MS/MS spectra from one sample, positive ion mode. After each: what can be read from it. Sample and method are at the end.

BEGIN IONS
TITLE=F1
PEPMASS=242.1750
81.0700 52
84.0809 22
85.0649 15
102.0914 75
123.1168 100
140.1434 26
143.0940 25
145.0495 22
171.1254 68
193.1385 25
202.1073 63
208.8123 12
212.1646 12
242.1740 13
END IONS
Tentative composition C13H24NO3+. This ion alone may not settle the call. RT 1.9 min.
Peak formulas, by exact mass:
  242.1740 precursor
  212.1646 C12H22NO2+ (loss of CH2O)
  123.1168 C9H15+ (loss of C4H9NO3)
  85.0649 C5H9O+ (loss of C8H15NO2)
  81.0700 C6H9+ (loss of C7H15NO3)

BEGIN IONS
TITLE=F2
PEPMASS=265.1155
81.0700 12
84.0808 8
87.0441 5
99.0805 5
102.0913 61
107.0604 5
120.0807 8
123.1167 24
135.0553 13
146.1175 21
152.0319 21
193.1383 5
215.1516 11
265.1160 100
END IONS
C11H18N2NaO4+; most likely C11H18N2O4 as [M+Na]+. No structure assigned. RT 1.9 min.
Peak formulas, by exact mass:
  265.1160 precursor
  152.0319 C5H7NNaO3+ (loss of C6H11NO)
  146.1175 C7H16NO2+ (loss of C4H2NNaO2)
  135.0553 C7H7N2O+ (loss of C4H11NaO3)
  123.1167 C9H15+ (loss of C2H3N2NaO4)
  120.0807 C8H10N+ (loss of C3H8NNaO4)
  107.0604 C6H7N2+ (loss of C5H11NaO4)
  102.0913 C5H12NO+ (loss of C6H6NNaO3)
  99.0805 C6H11O+ (loss of C5H7N2NaO3)
  87.0441 C4H7O2+ (loss of C7H11N2NaO2)
  84.0808 C5H10N+ (loss of C6H8NNaO4)
  81.0700 C6H9+ (loss of C5H9N2NaO4)
Chance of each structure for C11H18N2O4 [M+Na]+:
  Pyroglutamylleucine, CC(C)CC(NC(=O)C1CCC(=O)N1)C(=O)O, p=0.10
  CC(C)CC1NC(=O)C(CCC(=O)O)NC1=O, p=0.07
  PyroglutamylIsoleucine, CCC(C)C(NC(=O)C1CCC(=O)N1)C(=O)O, p=0.05
  not listed, p=0.78

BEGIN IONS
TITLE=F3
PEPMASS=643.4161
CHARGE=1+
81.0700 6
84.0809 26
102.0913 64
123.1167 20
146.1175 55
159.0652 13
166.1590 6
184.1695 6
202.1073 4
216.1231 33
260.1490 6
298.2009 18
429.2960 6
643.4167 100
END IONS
Tentative composition C33H59N2O10+. RT 2.1 min.
Peak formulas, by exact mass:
  643.4167 precursor
  429.2960 C22H41N2O6+
  298.2009 C16H28NO4+
  260.1490 C12H22NO5+
  216.1231 C10H18NO4+
  202.1073 C9H16NO4+
  184.1695 C11H22NO+
  166.1590 C11H20N+
  159.0652 C7H11O4+
  146.1175 C7H16NO2+
  123.1167 C9H15+
  102.0913 C5H12NO+
  84.0809 C5H10N+
  81.0700 C6H9+

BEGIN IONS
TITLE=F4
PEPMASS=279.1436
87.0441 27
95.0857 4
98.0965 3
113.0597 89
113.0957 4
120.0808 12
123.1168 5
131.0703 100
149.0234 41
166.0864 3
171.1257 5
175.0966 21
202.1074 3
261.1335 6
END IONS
Low-mass fragments fit 131.0703 C6H11O3+, 120.0808 C8H10N+, 113.0597 C6H9O2+, 87.0441 C4H7O2+. Formula: undetermined. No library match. RT 2.2 min.

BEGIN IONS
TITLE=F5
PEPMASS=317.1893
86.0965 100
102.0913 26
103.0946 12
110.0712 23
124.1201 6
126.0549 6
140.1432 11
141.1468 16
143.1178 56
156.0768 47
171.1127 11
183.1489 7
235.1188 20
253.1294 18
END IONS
Low-mass fragments fit 171.1127 C8H15N2O2+, 143.1178 C7H15N2O+, 140.1432 C9H18N+, 126.0549 C6H8NO2+, 110.0712 C5H8N3+, 102.0913 C5H12NO+, 86.0965 C5H12N+. Formula: undetermined. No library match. RT 2.0 min.

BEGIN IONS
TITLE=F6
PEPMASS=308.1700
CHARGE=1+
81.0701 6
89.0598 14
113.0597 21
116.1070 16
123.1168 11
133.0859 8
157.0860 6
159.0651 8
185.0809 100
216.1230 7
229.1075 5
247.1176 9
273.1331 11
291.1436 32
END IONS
C13H26NO7+; most likely C13H22O7 as [M+NH4]+. No structure assigned. A better scan would help confirm this. RT 2.2 min.
Peak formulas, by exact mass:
  291.1436 C13H23O7+ (loss of NH3)
  273.1331 C13H21O6+ (loss of H2O + NH3)
  247.1176 C11H19O6+ (loss of C2H7NO)
  229.1075 C11H17O5+ (loss of C2H9NO2)
  216.1230 C10H18NO4+ (loss of C3H8O3)
  159.0651 C7H11O4+ (loss of C6H15NO3)
  157.0860 C8H13O3+ (loss of C5H13NO4)
  133.0859 C6H13O3+ (loss of C7H13NO4)
  123.1168 C9H15+ (loss of C4H11NO7)
  113.0597 C6H9O2+ (loss of C7H17NO5)
  89.0598 C4H9O2+
  81.0701 C6H9+

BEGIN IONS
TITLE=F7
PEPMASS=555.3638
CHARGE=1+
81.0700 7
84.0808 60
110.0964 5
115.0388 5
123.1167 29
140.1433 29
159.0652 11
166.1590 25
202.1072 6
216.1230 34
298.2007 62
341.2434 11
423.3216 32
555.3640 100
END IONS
Tentative composition C29H51N2O8+. RT 2.1 min.
Peak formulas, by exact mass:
  555.3640 precursor
  423.3216 C24H43N2O4+ (loss of C5H8O4)
  341.2434 C18H33N2O4+
  298.2007 C16H28NO4+
  216.1230 C10H18NO4+
  202.1072 C9H16NO4+
  166.1590 C11H20N+
  159.0652 C7H11O4+
  140.1433 C9H18N+
  123.1167 C9H15+
  115.0388 C5H7O3+
  110.0964 C7H12N+
  84.0808 C5H10N+
  81.0700 C6H9+

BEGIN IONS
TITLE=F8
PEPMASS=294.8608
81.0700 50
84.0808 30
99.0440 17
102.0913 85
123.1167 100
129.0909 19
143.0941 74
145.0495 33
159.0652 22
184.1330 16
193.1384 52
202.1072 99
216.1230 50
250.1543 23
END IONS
Low-mass fragments fit 84.0808 C5H10N+, 81.0700 C6H9+. Formula: undetermined. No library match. RT 2.3 min.

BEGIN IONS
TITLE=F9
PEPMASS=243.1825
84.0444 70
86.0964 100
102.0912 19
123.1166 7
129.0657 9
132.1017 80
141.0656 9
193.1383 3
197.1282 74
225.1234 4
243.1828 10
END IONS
Low-mass fragments fit 141.0656 C6H9N2O2+, 132.1017 C6H14NO2+, 129.0657 C5H9N2O2+, 123.1166 C9H15+, 102.0912 C5H12NO+, 86.0964 C5H12N+, 84.0444 C4H6NO+. Formula: undetermined. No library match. RT 1.9 min.

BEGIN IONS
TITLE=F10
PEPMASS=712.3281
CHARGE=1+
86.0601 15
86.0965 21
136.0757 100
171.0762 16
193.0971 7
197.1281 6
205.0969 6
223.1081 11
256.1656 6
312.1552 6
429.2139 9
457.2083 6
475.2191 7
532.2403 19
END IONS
C34H46N7O10+; most likely C34H45N7O10 as [M+H]+. No structure assigned. RT 2.3 min.
Peak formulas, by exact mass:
  532.2403 C25H34N5O8+ (loss of C9H12N2O2)
  475.2191 C23H31N4O7+
  256.1656 C12H22N3O3+
  223.1081 C11H15N2O3+
  205.0969 C11H13N2O2+
  197.1281 C10H17N2O2+
  193.0971 C10H13N2O2+
  171.0762 C7H11N2O3+
  136.0757 C8H10NO+
  86.0965 C5H12N+
  86.0601 C4H8NO+
Chance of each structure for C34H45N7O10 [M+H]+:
  CC(C)CC(NC(=O)C1CCC(=O)N1)C(=O)NC(CO)C(=O)NC(Cc1ccc(O)cc1)C(=O)NCC(=O)NC(Cc1ccc(O)cc1)C(N)=O (in silico), p=0.11
  CCC(C)C(NC(=O)C1CCC(=O)N1)C(=O)NC(CO)C(=O)NC(Cc1ccc(O)cc1)C(=O)NCC(=O)NC(Cc1ccc(O)cc1)C(N)=O (in silico), p=0.03
  not listed, p=0.86

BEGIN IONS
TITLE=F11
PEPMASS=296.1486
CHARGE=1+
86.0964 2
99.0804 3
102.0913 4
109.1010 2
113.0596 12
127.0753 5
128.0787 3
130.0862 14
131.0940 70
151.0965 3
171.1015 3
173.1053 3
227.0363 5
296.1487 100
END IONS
Tentative composition C15H22NO5+. A better scan would help confirm this. RT 2.3 min.
Peak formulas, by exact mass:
  296.1487 precursor
  151.0965 C6H15O4+ (loss of C9H7NO)
  130.0862 C6H12NO2+ (loss of C9H10O3)
  127.0753 C7H11O2+ (loss of C8H11NO3)
  113.0596 C6H9O2+ (loss of C9H13NO3)
  102.0913 C5H12NO+ (loss of C10H10O4)

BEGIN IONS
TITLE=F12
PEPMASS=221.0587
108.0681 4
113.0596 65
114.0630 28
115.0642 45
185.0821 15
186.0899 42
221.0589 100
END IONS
Tentative composition C10H10ClN4+. RT 2.3 min.

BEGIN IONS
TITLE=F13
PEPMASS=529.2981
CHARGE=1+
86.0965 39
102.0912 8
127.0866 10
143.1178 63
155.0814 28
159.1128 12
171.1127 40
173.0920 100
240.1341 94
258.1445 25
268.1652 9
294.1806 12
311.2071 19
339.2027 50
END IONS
Low-mass fragments fit 173.0920 C7H13N2O3+, 171.1127 C8H15N2O2+, 159.1128 C7H15N2O2+, 155.0814 C7H11N2O2+, 143.1178 C7H15N2O+, 127.0866 C6H11N2O+, 102.0912 C5H12NO+, 86.0965 C5H12N+. Ranked ion formulas (unconfirmed): C23H41N6O8+ 0.12. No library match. RT 1.9 min.

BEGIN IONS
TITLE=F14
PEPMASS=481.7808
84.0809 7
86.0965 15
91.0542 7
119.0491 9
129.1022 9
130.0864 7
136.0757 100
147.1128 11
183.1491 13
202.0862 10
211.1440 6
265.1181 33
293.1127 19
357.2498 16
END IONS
Low-mass fragments fit 147.1128 C6H15N2O2+, 136.0757 C8H10NO+, 130.0864 C6H12NO2+, 129.1022 C6H13N2O+, 91.0542 C7H7+, 86.0965 C5H12N+, 84.0809 C5H10N+. Formula: undetermined. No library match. RT 2.3 min.

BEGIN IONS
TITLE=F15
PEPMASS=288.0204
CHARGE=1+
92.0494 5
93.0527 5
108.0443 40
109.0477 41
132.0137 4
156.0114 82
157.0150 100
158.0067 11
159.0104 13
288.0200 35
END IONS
Likely Cc1onc(NS(=O)(=O)c2ccc(N)cc2)c1Cl (C10H10ClN3O3S, [M+H]+). RT 2.2 min.
Peak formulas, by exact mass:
  288.0200 precursor
  159.0104 C6H7O3S+ (loss of C4H4ClN3)
  156.0114 C6H6NO2S+ (*S(=O)(=O)c1ccc(N)cc1)
  108.0443 C6H6NO+ (loss of C4H5ClN2O2S)
  92.0494 C6H6N+ (*c1ccc(N)cc1)
Chance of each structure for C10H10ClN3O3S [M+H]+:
  Cc1onc(NS(=O)(=O)c2ccc(N)cc2)c1Cl, p=0.73
  not listed, p=0.27

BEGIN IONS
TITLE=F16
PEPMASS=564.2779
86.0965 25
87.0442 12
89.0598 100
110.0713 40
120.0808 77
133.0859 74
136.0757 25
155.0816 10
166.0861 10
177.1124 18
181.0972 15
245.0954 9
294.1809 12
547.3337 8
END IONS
Low-mass fragments fit 155.0816 C7H11N2O2+, 136.0757 C8H10NO+, 133.0859 C6H13O3+, 120.0808 C8H10N+, 110.0713 C5H8N3+, 89.0598 C4H9O2+, 87.0442 C4H7O2+, 86.0965 C5H12N+. Ranked ion formulas (unconfirmed): C24H42N3O12+ 0.12. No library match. RT 2.3 min.

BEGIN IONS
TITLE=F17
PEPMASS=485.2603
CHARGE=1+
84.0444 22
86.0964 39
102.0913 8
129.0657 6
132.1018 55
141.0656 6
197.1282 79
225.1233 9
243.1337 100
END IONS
Tentative composition C22H37N4O8+. Likely class: Carboxylic acids and derivatives. RT 1.9 min.
Peak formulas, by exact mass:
  243.1337 C11H19N2O4+
  225.1233 C11H17N2O3+
  197.1282 C10H17N2O2+
  141.0656 C6H9N2O2+
  132.1018 C6H14NO2+
  129.0657 C5H9N2O2+
  102.0913 C5H12NO+
  86.0964 C5H12N+
  84.0444 C4H6NO+

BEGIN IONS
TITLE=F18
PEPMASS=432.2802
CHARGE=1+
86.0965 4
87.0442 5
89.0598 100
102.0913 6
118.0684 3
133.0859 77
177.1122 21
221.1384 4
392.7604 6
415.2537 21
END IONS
Likely Nonaethylene glycol, OCCOCCOCCOCCOCCOCCOCCOCCOCCO (C18H38O10, [M+NH4]+). RT 2.0 min.
Peak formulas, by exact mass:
  415.2537 C18H39O10+ (loss of NH3)
  177.1122 C8H17O4+ (*CCOCCOCCOCCO)
  133.0859 C6H13O3+ (*CCOCCOCCO)
  89.0598 C4H9O2+ (*CCOCCO)
  87.0442 C4H7O2+
Chance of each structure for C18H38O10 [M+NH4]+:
  Nonaethylene glycol, OCCOCCOCCOCCOCCOCCOCCOCCOCCO, p=0.87
  not listed, p=0.13

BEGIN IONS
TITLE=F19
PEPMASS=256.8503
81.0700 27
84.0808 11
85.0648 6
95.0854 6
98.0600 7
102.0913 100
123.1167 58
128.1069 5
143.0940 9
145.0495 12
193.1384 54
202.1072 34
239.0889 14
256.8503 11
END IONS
Formula: undetermined. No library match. RT 2.1 min.

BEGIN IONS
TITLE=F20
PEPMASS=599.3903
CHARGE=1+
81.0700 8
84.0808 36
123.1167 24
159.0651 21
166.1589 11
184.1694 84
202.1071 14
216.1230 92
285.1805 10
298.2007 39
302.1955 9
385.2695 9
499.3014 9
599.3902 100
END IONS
Tentative composition C31H55N2O9+. RT 1.9 min.
Peak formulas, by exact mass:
  599.3902 precursor
  499.3014 C25H43N2O8+ (loss of C6H12O)
  385.2695 C20H37N2O5+
  302.1955 C15H28NO5+
  298.2007 C16H28NO4+
  285.1805 C14H25N2O4+
  216.1230 C10H18NO4+
  202.1071 C9H16NO4+
  184.1694 C11H22NO+
  166.1589 C11H20N+
  159.0651 C7H11O4+
  123.1167 C9H15+
  84.0808 C5H10N+
  81.0700 C6H9+

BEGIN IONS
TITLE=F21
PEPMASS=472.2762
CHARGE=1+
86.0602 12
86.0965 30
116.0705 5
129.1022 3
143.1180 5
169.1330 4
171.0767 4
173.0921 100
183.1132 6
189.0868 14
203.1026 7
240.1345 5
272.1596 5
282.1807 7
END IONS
Low-mass fragments fit 173.0921 C7H13N2O3+, 143.1180 C7H15N2O+, 116.0705 C5H10NO2+, 86.0965 C5H12N+, 86.0602 C4H8NO+. Ranked ion formulas (unconfirmed): C21H38N5O7+ 0.16. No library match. RT 1.9 min.

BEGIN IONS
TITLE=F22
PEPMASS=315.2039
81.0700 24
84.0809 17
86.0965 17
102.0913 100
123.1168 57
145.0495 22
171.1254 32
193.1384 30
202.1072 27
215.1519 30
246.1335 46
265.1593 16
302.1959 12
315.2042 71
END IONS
Low-mass fragments fit 123.1168 C9H15+, 102.0913 C5H12NO+, 86.0965 C5H12N+, 84.0809 C5H10N+, 81.0700 C6H9+. Formula: undetermined. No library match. RT 1.9 min.

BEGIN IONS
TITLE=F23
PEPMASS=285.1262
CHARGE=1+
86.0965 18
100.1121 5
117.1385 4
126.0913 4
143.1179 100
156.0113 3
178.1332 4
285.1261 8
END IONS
C13H21N2O3S+; most likely C13H20N2O3S as [M+H]+. No structure assigned. RT 2.1 min.
Peak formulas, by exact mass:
  285.1261 precursor
  143.1179 C7H15N2O+ (loss of C6H6O2S)
  126.0913 C7H12NO+ (loss of C6H9NO2S)
  100.1121 C6H14N+ (loss of C7H7NO3S)
  86.0965 C5H12N+ (loss of C8H9NO3S)
Chance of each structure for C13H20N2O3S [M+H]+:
  N-butyl-N(2)-(2-thienylacetyl)-serinamide, CCCCNC(=O)C(CO)NC(=O)Cc1cccs1, p=0.17
  Articaine, CCCNC(C)C(=O)Nc1c(C)csc1C(=O)OC, p=0.12
  not listed, p=0.71

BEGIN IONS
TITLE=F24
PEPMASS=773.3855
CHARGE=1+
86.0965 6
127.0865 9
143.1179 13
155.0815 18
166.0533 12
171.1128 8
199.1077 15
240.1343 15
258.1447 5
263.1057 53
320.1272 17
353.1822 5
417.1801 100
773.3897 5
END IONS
Low-mass fragments fit 171.1128 C8H15N2O2+, 155.0815 C7H11N2O2+, 143.1179 C7H15N2O+, 127.0865 C6H11N2O+, 86.0965 C5H12N+. Formula: undetermined. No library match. RT 2.0 min.

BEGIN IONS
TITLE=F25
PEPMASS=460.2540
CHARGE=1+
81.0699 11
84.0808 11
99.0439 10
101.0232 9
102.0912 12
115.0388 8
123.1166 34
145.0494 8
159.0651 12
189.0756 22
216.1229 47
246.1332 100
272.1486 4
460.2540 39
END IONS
C22H38NO9+; most likely C22H37NO9 as [M+H]+. No structure assigned. RT 2.1 min.
Peak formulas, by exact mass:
  460.2540 precursor
  272.1486 C13H22NO5+ (loss of C9H16O4)
  246.1332 C11H20NO5+
  216.1229 C10H18NO4+
  189.0756 C8H13O5+
  159.0651 C7H11O4+
  145.0494 C6H9O4+
  123.1166 C9H15+
  115.0388 C5H7O3+
  102.0912 C5H12NO+
  101.0232 C4H5O3+
  99.0439 C5H7O2+
  84.0808 C5H10N+
  81.0699 C6H9+
Chance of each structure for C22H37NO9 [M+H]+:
  COC(=O)CCC(=O)OC1CC(C)(C)N(CCOC(=O)CCC(=O)OCCO)C(C)(C)C1 (in silico), p=0.20
  not listed, p=0.80

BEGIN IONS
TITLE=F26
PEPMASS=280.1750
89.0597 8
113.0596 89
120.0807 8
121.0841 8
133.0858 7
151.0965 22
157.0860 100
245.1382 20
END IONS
C12H26NO6+; most likely C12H22O6 as [M+NH4]+. No structure assigned. RT 2.1 min.
Peak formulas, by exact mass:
  245.1382 C12H21O5+ (loss of H2O + NH3)
  151.0965 C6H15O4+ (loss of C6H11NO2)
  133.0858 C6H13O3+ (loss of C6H13NO3)
  113.0596 C6H9O2+ (loss of C6H17NO4)
  89.0597 C4H9O2+ (loss of C8H17NO4)
Chance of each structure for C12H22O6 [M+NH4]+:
  CC(=O)CCCC(=O)OCCOCCOCCO (in silico), p=0.19
  not listed, p=0.81

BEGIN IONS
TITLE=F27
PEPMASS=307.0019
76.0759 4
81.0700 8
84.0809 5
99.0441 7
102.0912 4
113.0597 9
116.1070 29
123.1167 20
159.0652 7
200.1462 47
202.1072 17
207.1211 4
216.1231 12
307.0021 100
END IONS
Composition C10H9ClN4NaO2S+; not identified further. This ion alone may not settle the call. RT 2.2 min.

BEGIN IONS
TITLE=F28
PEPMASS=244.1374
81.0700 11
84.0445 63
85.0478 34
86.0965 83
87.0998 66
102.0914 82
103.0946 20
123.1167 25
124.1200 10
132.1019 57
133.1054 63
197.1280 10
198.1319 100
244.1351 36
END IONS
Precursor loses CH2O2 to 198.1319. Low-mass fragments fit 132.1019 C6H14NO2+, 123.1167 C9H15+, 102.0914 C5H12NO+, 86.0965 C5H12N+, 84.0445 C4H6NO+, 81.0700 C6H9+. Ranked ion formulas (unconfirmed): C12H22NO2S+ 0.09. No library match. RT 1.9 min.

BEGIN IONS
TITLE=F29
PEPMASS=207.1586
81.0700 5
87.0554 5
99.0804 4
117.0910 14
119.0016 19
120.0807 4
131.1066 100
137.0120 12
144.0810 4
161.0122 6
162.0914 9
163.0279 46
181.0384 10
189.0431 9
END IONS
C10H23O4+; most likely C10H22O4 as [M+H]+. No structure assigned. A better scan would help confirm this. RT 2.3 min.
Peak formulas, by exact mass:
  131.1066 C7H15O2+ (loss of C3H8O2)
  117.0910 C6H13O2+ (loss of C4H10O2)
  99.0804 C6H11O+ (loss of C4H12O3)
  81.0700 C6H9+ (loss of C4H14O4)

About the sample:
Species: Homo sapiens
Mass spectrometer: Q Exactive
Extract: methanol-water (1:1)
Material: tooth powder
Clinical group: no disease reported
Method: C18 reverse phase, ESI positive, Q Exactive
Project: phase2 1000 teeth
MassIVE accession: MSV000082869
